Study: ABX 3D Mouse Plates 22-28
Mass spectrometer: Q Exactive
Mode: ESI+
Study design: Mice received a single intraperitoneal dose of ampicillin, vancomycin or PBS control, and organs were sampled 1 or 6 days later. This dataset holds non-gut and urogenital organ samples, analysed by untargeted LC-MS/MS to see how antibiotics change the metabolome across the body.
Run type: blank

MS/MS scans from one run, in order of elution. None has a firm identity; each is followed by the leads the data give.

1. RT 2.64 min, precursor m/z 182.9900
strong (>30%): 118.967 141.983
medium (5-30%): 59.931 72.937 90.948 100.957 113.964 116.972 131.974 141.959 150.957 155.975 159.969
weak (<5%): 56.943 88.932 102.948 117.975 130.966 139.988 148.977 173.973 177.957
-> Likely inorganic or metal-containing ion. Estimated probability 0.80.

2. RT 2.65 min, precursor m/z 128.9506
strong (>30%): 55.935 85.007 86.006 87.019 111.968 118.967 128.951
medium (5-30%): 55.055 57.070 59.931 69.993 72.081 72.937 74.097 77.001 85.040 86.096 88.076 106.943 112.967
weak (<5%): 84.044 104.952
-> Likely inorganic or metal-containing ion. A better scan would help confirm this. Estimated probability 0.78.

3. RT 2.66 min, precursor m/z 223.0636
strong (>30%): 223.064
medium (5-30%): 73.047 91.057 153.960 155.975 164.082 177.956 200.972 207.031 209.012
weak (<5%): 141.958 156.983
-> Likely inorganic or metal-containing ion. Estimated probability 0.80.

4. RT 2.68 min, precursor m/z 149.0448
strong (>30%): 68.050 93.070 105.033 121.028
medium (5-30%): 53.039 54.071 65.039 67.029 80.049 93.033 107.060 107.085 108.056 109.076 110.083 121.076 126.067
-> Unknown.

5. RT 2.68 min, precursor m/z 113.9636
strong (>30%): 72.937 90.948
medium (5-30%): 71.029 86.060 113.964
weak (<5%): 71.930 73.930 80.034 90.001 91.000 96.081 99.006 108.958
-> Likely iron adduct ion: FeC2H4NO+. Estimated probability 0.97.

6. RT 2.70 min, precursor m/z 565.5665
strong (>30%): 282.278 [C18H36NO+] 309.327 [C20H41N2+] 310.309 [C20H40NO+]
medium (5-30%): 281.294 [C18H37N2+] 299.304 [C18H39N2O+] 327.336 [C20H43N2O+]
weak (<5%): 57.070 73.922 78.066 84.108 92.894 283.284 311.312
-> Tentatively N-[2-(hexadecanoylamino)ethyl]octadecanamide, CCCCCCCCCCCCCCCCCC(=O)NCCNC(=O)CCCCCCCCCCCCCCC or a related isomer (C36H72N2O2, [M+H]+). Estimated probability 0.52.
Candidates for C36H72N2O2 [M+H]+, with the chance of each: 43% N-[2-(hexadecanoylamino)ethyl]octadecanamide, CCCCCCCCCCCCCCCCCC(=O)NCCNC(=O)CCCCCCCCCCCCCCC; 57% not listed

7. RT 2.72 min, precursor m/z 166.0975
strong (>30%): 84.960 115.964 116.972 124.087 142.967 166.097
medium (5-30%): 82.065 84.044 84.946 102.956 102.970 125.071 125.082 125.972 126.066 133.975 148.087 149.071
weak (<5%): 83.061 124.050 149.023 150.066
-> Best ion formula, uncertain: C8H12N3O+. Much of the strong signal is not assigned to this ion.

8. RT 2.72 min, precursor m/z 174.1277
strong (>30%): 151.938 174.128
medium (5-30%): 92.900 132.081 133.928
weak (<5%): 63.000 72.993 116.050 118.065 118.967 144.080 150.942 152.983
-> Best ion formula, uncertain: C12H16N+.

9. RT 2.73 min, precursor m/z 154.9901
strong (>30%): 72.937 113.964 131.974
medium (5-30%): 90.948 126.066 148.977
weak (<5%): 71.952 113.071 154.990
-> Likely inorganic or metal-containing ion. Estimated probability 0.80.

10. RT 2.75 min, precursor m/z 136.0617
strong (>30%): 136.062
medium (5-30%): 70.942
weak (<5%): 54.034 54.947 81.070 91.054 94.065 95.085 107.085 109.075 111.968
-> Best ion formula, uncertain: C5H6N5+.

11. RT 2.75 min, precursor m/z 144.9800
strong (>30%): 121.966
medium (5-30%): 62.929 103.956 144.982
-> Likely inorganic or metal-containing ion. A better scan would help confirm this. Estimated probability 0.78.

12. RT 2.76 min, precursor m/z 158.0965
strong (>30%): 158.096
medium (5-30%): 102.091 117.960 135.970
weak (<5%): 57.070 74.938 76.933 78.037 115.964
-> Likely inorganic or metal-containing ion. Estimated probability 0.80.

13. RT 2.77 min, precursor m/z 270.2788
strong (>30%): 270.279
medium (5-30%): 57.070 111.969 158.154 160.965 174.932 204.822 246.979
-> Composition C17H36NO+; not identified further.

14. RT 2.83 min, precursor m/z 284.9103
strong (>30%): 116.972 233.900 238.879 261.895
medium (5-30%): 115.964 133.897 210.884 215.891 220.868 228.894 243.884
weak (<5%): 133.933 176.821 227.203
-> Likely inorganic or metal-containing ion. Estimated probability 0.80.

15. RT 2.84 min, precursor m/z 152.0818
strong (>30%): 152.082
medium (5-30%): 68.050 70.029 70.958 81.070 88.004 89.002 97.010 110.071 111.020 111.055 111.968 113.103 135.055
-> Best ion formula, uncertain: C7H10N3O+. A better scan would help confirm this.
